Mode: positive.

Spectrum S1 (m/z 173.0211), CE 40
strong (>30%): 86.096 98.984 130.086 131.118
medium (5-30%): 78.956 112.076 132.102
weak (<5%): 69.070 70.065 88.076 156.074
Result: Unknown. The spectrum may be mixed. It comes off at 11.9 min.

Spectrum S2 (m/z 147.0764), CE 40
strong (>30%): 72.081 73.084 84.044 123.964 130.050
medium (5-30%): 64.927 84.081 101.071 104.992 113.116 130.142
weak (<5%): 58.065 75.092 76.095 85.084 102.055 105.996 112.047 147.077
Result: [M+H]+ of C5H10N2O3, probably Glutamine, NC(=O)CCC(N)C(=O)O. Class: Carboxylic acids and derivatives. A better scan would help confirm this. The spectrum may be mixed. It comes off at 12.0 min.
Chance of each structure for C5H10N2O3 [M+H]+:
- 87% Glutamine, NC(=O)CCC(N)C(=O)O
- 13% not listed
Annotated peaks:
- 72.081 C4H10N+ loss of CHNO3
- 84.044 C4H6NO+ loss of CH5NO2
- 101.071 C4H9N2O+ loss of CH2O2
- 130.050 C5H8NO3+ loss of NH3
- 147.077 C5H11N2O3+ (precursor)

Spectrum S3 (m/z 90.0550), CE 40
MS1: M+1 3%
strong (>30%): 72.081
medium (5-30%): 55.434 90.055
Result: Ion formula C3H8NO2+; adduct and structure open. A better scan would help confirm this. Some main peaks are unassigned, so the spectrum may be mixed. It comes off at 12.0 min.

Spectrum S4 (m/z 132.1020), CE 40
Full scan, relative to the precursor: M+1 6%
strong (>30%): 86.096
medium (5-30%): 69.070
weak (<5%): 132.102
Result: [M+H]+ of C6H13NO2; a weak lead is Isoleucine, CCC(C)C(N)C(=O)O or something close to it. Class: Carboxylic acids and derivatives. It comes off at 12.1 min.
Chance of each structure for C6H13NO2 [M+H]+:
- 26% Isoleucine, CCC(C)C(N)C(=O)O
- 9% Leucine, CC(C)CC(N)C(=O)O
- 3% Norleucine, CCCCC(N)C(=O)O
- 62% not listed
Annotated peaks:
- 69.070 C5H9+ loss of CH5NO2
- 86.096 C5H12N+ loss of CH2O2
- 132.102 C6H14NO2+ (precursor)

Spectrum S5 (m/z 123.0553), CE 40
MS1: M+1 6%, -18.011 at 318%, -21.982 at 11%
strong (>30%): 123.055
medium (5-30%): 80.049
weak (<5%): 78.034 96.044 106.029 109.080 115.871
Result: [M+H]+ of C6H6N2O; probably Nicotinamide, NC(=O)c1cccnc1 or a near isomer. Class: Pyridines and derivatives. It comes off at 12.1 min.
Chance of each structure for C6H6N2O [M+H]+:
- 46% Nicotinamide, NC(=O)c1cccnc1
- 54% not listed
Annotated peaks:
- 78.034 C5H4N+ loss of CH3NO
- 80.049 C5H6N+ loss of HNCO
- 96.044 C5H6NO+ loss of HCN
- 106.029 C6H4NO+ loss of NH3
- 123.055 C6H7N2O+ (precursor)

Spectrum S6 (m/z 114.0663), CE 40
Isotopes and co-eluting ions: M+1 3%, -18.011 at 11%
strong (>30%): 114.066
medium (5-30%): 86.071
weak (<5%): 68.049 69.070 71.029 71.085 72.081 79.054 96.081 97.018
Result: Ion C4H8N3O+, likely [M+H]+ of C4H7N3O; structure open. A better scan would help confirm this. It comes off at 12.2 min.
Chance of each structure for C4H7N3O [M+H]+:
- 27% Creatinine, CN1CC(=O)NC1=N
- 73% not listed
Annotated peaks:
- 86.071 C3H8N3+ loss of CO
- 114.066 C4H8N3O+ (precursor)

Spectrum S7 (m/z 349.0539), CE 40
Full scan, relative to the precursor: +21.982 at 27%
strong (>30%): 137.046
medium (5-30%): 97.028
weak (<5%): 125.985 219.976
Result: Tentatively Inosine-5'-monophosphate, O=c1nc[nH]c2c1ncn2C1OC(COP(=O)(O)O)C(O)C1O (C10H13N4O8P, [M+H]+). It comes off at 12.3 min.
Chance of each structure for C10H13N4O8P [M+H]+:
- 67% Inosine-5'-monophosphate, O=c1nc[nH]c2c1ncn2C1OC(COP(=O)(O)O)C(O)C1O
- 33% not listed
Annotated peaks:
- 97.028 C5H5O2+
- 137.046 C5H5N4O+
- 219.976 C4H3N3O6P+ loss of C6H11NO2

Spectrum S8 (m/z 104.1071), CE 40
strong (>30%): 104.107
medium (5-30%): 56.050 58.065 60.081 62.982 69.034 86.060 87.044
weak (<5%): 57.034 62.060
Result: Tentatively Choline, C[N+](C)(C)CCO (C5H14NO, [M]+). Class: Organonitrogen compounds. The spectrum may be mixed. It comes off at 12.5 min.
Chance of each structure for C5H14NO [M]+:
- 63% Choline, C[N+](C)(C)CCO
- 37% not listed
Annotated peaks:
- 56.050 C3H6N+ loss of C2H8O
- 57.034 C3H5O+ loss of C2H9N
- 58.065 C3H8N+ loss of C2H6O
- 60.081 C3H10N+ loss of C2H4O
- 62.060 C2H8NO+ loss of C3H6
- 104.107 C5H14NO+ (precursor)

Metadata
Source: Mus musculus
Mass spectrometer: Thermo Q Exactive Plus Orbitrap
Study design: Bone marrow-derived macrophages from wild-type and ApoE-knockout mice were profiled by HILIC LC-MS metabolomics to test how ApoE affects mitochondrial and central carbon metabolism. Wild-type cells were also stimulated with IL-4.
This injection: treatment: untreated; genotype: wild type; material: bone marrow-derived macrophages; chromatography: HILIC; XBridge Amide (100 x 4.6mm, 3.5um)
Dataset: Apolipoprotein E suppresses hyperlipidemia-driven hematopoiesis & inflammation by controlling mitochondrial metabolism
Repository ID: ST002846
